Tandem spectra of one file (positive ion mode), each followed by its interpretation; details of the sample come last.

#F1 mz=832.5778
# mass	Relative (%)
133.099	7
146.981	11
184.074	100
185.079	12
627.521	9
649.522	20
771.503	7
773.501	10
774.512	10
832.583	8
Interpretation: Tentatively the lipid PC 40:7 (C48H82NO8P, [M+H]+). A better scan would help confirm this. (p = 0.55). Observed at 10.1 min.
Assigned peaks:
  184.074 C5H15NO4P+
  774.512 C44H73NO8P+ (C4H10 lost)
  832.583 C48H83NO8P+ (precursor)

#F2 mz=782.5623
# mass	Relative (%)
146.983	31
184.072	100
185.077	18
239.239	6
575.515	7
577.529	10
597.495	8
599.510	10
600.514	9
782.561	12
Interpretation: Tentative composition C42H82NNaO8P+. A better scan would help confirm this. (p = 0.58). Observed at 11.1 min.
Assigned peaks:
  146.983 C4H4O4P+
  239.239 C16H31O+
  782.561 C42H82NNaO8P+ (precursor)

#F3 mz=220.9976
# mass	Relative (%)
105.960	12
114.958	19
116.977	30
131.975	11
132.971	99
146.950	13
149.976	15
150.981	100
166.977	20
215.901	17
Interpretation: Reads as inorganic or metal-containing ion. (p = 0.80). Observed at 12.4 min.

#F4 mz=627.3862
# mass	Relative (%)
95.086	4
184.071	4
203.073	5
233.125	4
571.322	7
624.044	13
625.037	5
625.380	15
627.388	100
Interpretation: Neutral losses: C4H8 to 571.322. Low-mass fragments fit 95.086 C7H11+. Formula: undetermined. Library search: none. Observed at 9.0 min.

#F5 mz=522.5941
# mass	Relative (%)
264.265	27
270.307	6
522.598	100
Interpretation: The ion is C36H76N+. A better scan would help confirm this. Observed at 10.5 min.

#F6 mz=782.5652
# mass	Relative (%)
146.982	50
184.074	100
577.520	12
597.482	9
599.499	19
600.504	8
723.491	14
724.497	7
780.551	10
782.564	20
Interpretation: Tentative composition C42H82NNaO8P+. (p = 0.64). Observed at 12.1 min.
Assigned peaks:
  146.982 C2H5NaO4P+
  723.491 C39H73NaO8P+ (C3H9N lost)
  782.564 C42H82NNaO8P+ (precursor)

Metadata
Organism: Homo sapiens
Acquired on: maXis
Material: plasma
Project: S aureus infection biomarkers
Repository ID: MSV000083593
